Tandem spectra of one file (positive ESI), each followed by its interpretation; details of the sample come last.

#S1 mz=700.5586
Big peaks (25-100%)	133.086 [C6H13O3+]	89.060 [C4H9O2+]
Mid-size peaks (5-25%)	313.309 [C20H41O2+]	177.112 [C8H17O4+]	117.091 [C6H13O2+]	97.102 [C7H13+]	87.045 [C4H7O2+]	85.102 [C6H13+]	83.086 [C6H11+]
Small peaks (0-5%)	131.070 [C6H11O3+]	111.117 [C8H15+]	90.063
[M+NH4]+ of C36H74O11; a weak lead is CCCCCCCCCCCCCCCCOCCOCCOCCOCCOCCOCCOCCOCCOCCOCCO or something close to it. Likely class: Organooxygen compounds. (p = 0.51). Elutes at 6.0 min.
Possible structures for C36H74O11 [M+NH4]+ (probability): CCCCCCCCCCCCCCCCOCCOCCOCCOCCOCCOCCOCCOCCOCCOCCO 0.51; not listed 0.49

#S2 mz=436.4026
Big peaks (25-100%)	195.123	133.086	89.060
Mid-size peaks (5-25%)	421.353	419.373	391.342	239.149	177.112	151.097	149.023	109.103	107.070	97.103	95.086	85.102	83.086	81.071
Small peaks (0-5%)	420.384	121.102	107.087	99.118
By mass alone: 133.086 C6H13O3+, 107.070 C4H11O3+, 95.086 C7H11+, 89.060 C4H9O2+, 85.102 C6H13+, 83.086 C6H11+. Often a marker: 133.086 (polyethylene glycol unit), 89.060 (polyethylene glycol unit); isomers are possible. Elutes at 6.0 min.

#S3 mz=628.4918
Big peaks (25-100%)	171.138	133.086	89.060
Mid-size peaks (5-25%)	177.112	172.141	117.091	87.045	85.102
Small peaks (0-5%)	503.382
By mass alone: 133.086 C6H13O3+, 117.091 C6H13O2+, 89.060 C4H9O2+, 87.045 C4H7O2+, 85.102 C6H13+. Often a marker: 133.086 (polyethylene glycol unit), 89.060 (polyethylene glycol unit); isomers are possible. Elutes at 6.1 min.

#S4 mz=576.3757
Big peaks (25-100%)	479.394 [C26H55O7+ (loss of H3NO3S)]	133.086 [C6H13O3+]	89.060 [C4H9O2+]
Mid-size peaks (5-25%)	496.421	480.397	309.278 [C20H37O2+]	285.279 [C18H37O2+]	283.175 [C12H27O7+]	177.112 [C8H17O4+]	97.102 [C7H13+]	87.045 [C4H7O2+]	85.102 [C6H13+]
Small peaks (0-5%)	117.091 [C6H13O2+]	90.063	83.086 [C6H11+]
[M+NH4]+ of C26H54O10S; a weak lead is CCCCCCCCCCCCCCOCCOCCOCCOCCOCCOCCOS(=O)(=O)O or something close to it. Likely class: Organic sulfuric acids and derivatives. (p = 0.54). Elutes at 6.0 min.
Possible structures for C26H54O10S [M+NH4]+ (probability): CCCCCCCCCCCCCCOCCOCCOCCOCCOCCOCCOS(=O)(=O)O 0.54; not listed 0.46

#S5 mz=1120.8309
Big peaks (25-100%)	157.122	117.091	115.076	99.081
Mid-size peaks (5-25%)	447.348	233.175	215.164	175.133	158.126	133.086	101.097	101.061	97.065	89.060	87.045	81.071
By mass alone: 157.122 C9H17O2+, 117.091 C6H13O2+, 115.076 C6H11O2+, 101.097 C6H13O+, 99.081 C6H11O+, 97.065 C6H9O+, 89.060 C4H9O2+, 87.045 C4H7O2+, 81.071 C6H9+. Elutes at 6.0 min.

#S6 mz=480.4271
Big peaks (25-100%)	133.086	89.060
Mid-size peaks (5-25%)	464.401	463.399 [C26H55O6+ (loss of NH3)]	239.149 [C10H23O6+]	177.112	97.102 [C7H13+]	85.102 [C6H13+]
Small peaks (0-5%)	435.367 [C24H51O6+ (loss of C2H7N)]	151.096 [C6H15O4+]	134.089	90.063
[M+NH4]+ of C26H54O6; a weak lead is 2-[2-[2-[2-(2-hexadecoxyethoxy)ethoxy]ethoxy]ethoxy]ethanol, CCCCCCCCCCCCCCCCOCCOCCOCCOCCOCCO or something close to it. (p = 0.58). Elutes at 6.0 min.
Possible structures for C26H54O6 [M+NH4]+ (probability): 2-[2-[2-[2-(2-hexadecoxyethoxy)ethoxy]ethoxy]ethoxy]ethanol, CCCCCCCCCCCCCCCCOCCOCCOCCOCCOCCO 0.58; not listed 0.42

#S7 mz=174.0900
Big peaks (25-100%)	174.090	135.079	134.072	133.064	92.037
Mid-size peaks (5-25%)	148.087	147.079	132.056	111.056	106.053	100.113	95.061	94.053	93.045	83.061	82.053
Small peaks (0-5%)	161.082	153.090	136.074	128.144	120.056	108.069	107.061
Neutral losses: HCN to 147.079. By mass alone: 132.056 C7H6N3+, 120.056 C6H6N3+, 107.061 C6H7N2+, 95.061 C5H7N2+. Elutes at 6.0 min.

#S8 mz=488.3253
Big peaks (25-100%)	392.345	391.341 [C22H47O5+ (loss of H3NO3S)]	195.123 [C8H19O5+]	133.086 [C6H13O3+]	89.060 [C4H9O2+]
Mid-size peaks (5-25%)	177.112 [C8H17O4+]	151.096 [C6H15O4+]	107.071 [C4H11O3+]	90.064	85.102 [C6H13+]
Small peaks (0-5%)	285.279 [C18H37O2+]	196.126	97.101 [C7H13+]	83.086 [C6H11+]
Likely CCCCCCCCCCCCCCOCCOCCOCCOCCOS(=O)(=O)O or a close isomer (C22H46O8S, [M+NH4]+). Likely class: Organic sulfuric acids and derivatives. (p = 0.73). Elutes at 6.0 min.
Possible structures for C22H46O8S [M+NH4]+ (probability): CCCCCCCCCCCCCCOCCOCCOCCOCCOS(=O)(=O)O 0.73; not listed 0.27

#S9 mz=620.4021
Big peaks (25-100%)	523.420 [C28H59O8+ (loss of H3NO3S)]	133.086 [C6H13O3+]	89.060 [C4H9O2+]
Mid-size peaks (5-25%)	541.450	540.447	524.424	329.305 [C20H41O3+]	327.201 [C14H31O8+]	285.279 [C18H37O2+]	227.127 [C12H19O4+]	189.115	177.112 [C8H17O4+]	117.091 [C6H13O2+]	97.102 [C7H13+]	87.045 [C4H7O2+]	85.102 [C6H13+]	83.086 [C6H11+]
Small peaks (0-5%)	415.232	125.096	111.117 [C8H15+]	90.064
Likely CCCCCCCCCCCCCCOCCOCCOCCOCCOCCOCCOCCOS(=O)(=O)O or a close isomer (C28H58O11S, [M+NH4]+). Likely class: Organic sulfuric acids and derivatives. (p = 0.71). Elutes at 6.0 min.
Possible structures for C28H58O11S [M+NH4]+ (probability): CCCCCCCCCCCCCCOCCOCCOCCOCCOCCOCCOCCOS(=O)(=O)O 0.71; not listed 0.29

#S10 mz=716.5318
Big peaks (25-100%)	171.138 [C10H19O2+]
Mid-size peaks (5-25%)	590.431	172.141	133.086	117.091 [C6H13O2+]	89.060	87.045 [C4H7O2+]
Small peaks (0-5%)	716.534 [C39H74NO10+ (precursor)]	591.433	85.102 [C6H13+]
Ion formula probably C39H74NO10+. Elutes at 6.0 min.

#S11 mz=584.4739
Big peaks (25-100%)	171.138 [C10H19O2+]	133.086 [C6H13O3+]	89.060 [C4H9O2+]
Mid-size peaks (5-25%)	567.447 [C30H63O9+ (loss of NH3)]	285.278 [C18H37O2+]	177.112 [C8H17O4+]	172.141	163.112 [C11H15O+]	151.076 [C9H11O2+]	117.091 [C6H13O2+]	99.044 [C5H7O2+]	97.102 [C7H13+]	95.086 [C7H11+]	87.045 [C4H7O2+]	85.102 [C6H13+]	83.086 [C6H11+]	81.071 [C6H9+]
Small peaks (0-5%)	457.354	371.229 [C16H35O9+]	293.174 [C17H25O4+]	165.091 [C10H13O2+]	145.101 [C11H13+]	121.101	119.086 [C9H11+]	112.088	111.117 [C8H15+]	109.102 [C8H13+]	109.065 [C7H9O+]	93.070 [C7H9+]
Ion C30H66NO9+, likely [M+NH4]+ of C30H62O9; structure open. Likely class: Organooxygen compounds. This scan alone may not settle the call. (p = 0.92). Elutes at 6.1 min.
Possible structures for C30H62O9 [M+NH4]+ (probability): CCCCCCCCCCCCCCOCCOCCOCCOCCOCCOCCOCCOCCO 0.42; not listed 0.58

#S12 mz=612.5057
Big peaks (25-100%)	133.086	89.060
Mid-size peaks (5-25%)	595.478 [C32H67O9+ (loss of NH3)]	371.227 [C16H35O9+]	313.309 [C20H41O2+]	177.112	117.091 [C6H13O2+]	97.102 [C7H13+]	87.045 [C4H7O2+]	85.102 [C6H13+]
Small peaks (0-5%)	111.117 [C8H15+]	90.063	83.086 [C6H11+]
[M+NH4]+ of C32H66O9; a weak lead is CCCCCCCCCCCCCCCCOCCOCCOCCOCCOCCOCCOCCOCCO or something close to it. Likely class: Organooxygen compounds. (p = 0.54). Elutes at 6.0 min.
Possible structures for C32H66O9 [M+NH4]+ (probability): CCCCCCCCCCCCCCCCOCCOCCOCCOCCOCCOCCOCCOCCO 0.54; not listed 0.46

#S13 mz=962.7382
Big peaks (25-100%)	173.154 [C10H21O2+]	133.086 [C6H13O3+]	117.091 [C6H13O2+]	115.112 [C7H15O+]	115.076 [C6H11O2+]	89.060 [C4H9O2+]	87.045 [C4H7O2+]
Mid-size peaks (5-25%)	447.356	311.294 [C20H39O2+]	233.178 [C15H23NO+•]	231.199 [C16H25N+•]	175.133 [C9H19O3+]	174.159	159.139	131.070 [C6H11O3+]	118.096	103.076 [C5H11O2+]	101.097 [C6H13O+]	101.060 [C5H9O2+]	99.081 [C6H11O+]	97.102	97.066	95.087	85.102 [C6H13+]	83.087	81.071
Small peaks (0-5%)	199.172	177.114	125.097
Ion formula probably C49H104NO16+. (p = 0.56). Elutes at 6.0 min.

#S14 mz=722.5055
Big peaks (25-100%)	133.086 [C6H13O3+]	117.091 [C6H13O2+]	89.060 [C4H9O2+]	87.045 [C4H7O2+]
Mid-size peaks (5-25%)	722.500 [C37H72NO12+ (precursor)]	447.355	292.235	291.233 [C19H31O2+]	247.206 [C17H27O+]	233.178	215.131	177.112 [C8H17O4+]	175.133 [C9H19O3+]	175.099	165.091 [C10H13O2+]	149.096	147.080 [C10H11O+]	131.070 [C6H11O3+]	121.065 [C8H9O+]	115.076 [C6H11O2+]	107.086 [C8H11+]	103.087	101.060 [C5H9O2+]	99.081 [C6H11O+]	97.066	95.087	93.071	90.064	85.102 [C6H13+]	85.077	83.087	81.070 [C6H9+]
Small peaks (0-5%)	705.489	135.082	103.077	101.097
[M+NH4]+ of C37H68O12; a weak lead is CCCCCCCCCc1ccc(OCCOCCOCCOCCOCCOCCOCCOCCOCCOCCOCCO)cc1 or something close to it. Likely class: Phenol ethers. (p = 0.52). Elutes at 6.0 min.
Possible structures for C37H68O12 [M+NH4]+ (probability): CCCCCCCCCc1ccc(OCCOCCOCCOCCOCCOCCOCCOCCOCCOCCOCCO)cc1 0.34; CCCCCCC(C)(C)c1ccc(OCCOCCOCCOCCOCCOCCOCCOCCOCCOCCOCCO)cc1 0.09; CCC(C)CCC(CC)c1ccc(OCCOCCOCCOCCOCCOCCOCCOCCOCCOCCOCCO)cc1 0.04; not listed 0.53

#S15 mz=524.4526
Big peaks (25-100%)	133.086	89.060
Mid-size peaks (5-25%)	508.428	507.425 [C28H59O7+ (loss of NH3)]	283.175 [C12H27O7+]	177.112	97.102 [C7H13+]	85.102 [C6H13+]
Small peaks (0-5%)	313.310	111.117 [C8H15+]	90.063	83.086 [C6H11+]
[M+NH4]+ of C28H58O7; a weak lead is CCCCCCCCCCCCCCCCOCCOCCOCCOCCOCCOCCO or something close to it. Likely class: Organooxygen compounds. (p = 0.57). Elutes at 6.0 min.
Possible structures for C28H58O7 [M+NH4]+ (probability): CCCCCCCCCCCCCCCCOCCOCCOCCOCCOCCOCCO 0.57; not listed 0.43

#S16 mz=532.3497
Big peaks (25-100%)	436.371	435.368 [C24H51O6+ (loss of H3NO3S)]	239.149 [C10H23O6+]	133.086 [C6H13O3+]	89.060 [C4H9O2+]
Mid-size peaks (5-25%)	285.278 [C18H37O2+]	177.112 [C8H17O4+]	90.063	85.102 [C6H13+]
Small peaks (0-5%)	151.096 [C6H15O4+]	134.089	97.102 [C7H13+]	83.086 [C6H11+]
[M+NH4]+ of C24H50O9S; a weak lead is CCCCCCCCCCCCCCOCCOCCOCCOCCOCCOS(=O)(=O)O or something close to it. Likely class: Organic sulfuric acids and derivatives. (p = 0.59). Elutes at 6.0 min.
Possible structures for C24H50O9S [M+NH4]+ (probability): CCCCCCCCCCCCCCOCCOCCOCCOCCOCCOS(=O)(=O)O 0.59; not listed 0.41

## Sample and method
Listed for the study as a whole: Homo sapiens, environmental samples
MS platform: Orbitrap (Q-Exactive)
Study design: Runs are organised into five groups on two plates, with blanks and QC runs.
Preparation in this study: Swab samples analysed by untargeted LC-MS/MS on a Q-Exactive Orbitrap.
Material: swab
